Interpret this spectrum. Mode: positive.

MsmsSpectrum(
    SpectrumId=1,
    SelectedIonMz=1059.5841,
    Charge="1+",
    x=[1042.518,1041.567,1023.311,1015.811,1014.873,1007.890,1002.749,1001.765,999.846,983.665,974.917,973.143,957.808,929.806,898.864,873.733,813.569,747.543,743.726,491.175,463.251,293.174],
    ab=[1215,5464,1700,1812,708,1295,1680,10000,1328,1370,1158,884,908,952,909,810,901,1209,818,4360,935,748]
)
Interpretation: Ion formula probably C52H87N2O20+. Another ion of the same compound would help confirm this. RT = 12.5 min

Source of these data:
Organism: Mus musculus; MERS coronavirus
Mass spectrometer: LTQ Orbitrap Velos
Preparation in this study: MPLEx chloroform/methanol extraction of lung homogenate; lipid (organic) phase analysed by LC-MS/MS on an LTQ Orbitrap Velos, positive mode, HSS T3 column.
Time: day 7
Treatment: icMERS-CoV MA1 infection, 5x10^4 pfu
Material: lung
Strain: C57BL/6J-hDPP4
Method: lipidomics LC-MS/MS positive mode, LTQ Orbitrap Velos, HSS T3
Dose: 5x10^4 pfu
Study: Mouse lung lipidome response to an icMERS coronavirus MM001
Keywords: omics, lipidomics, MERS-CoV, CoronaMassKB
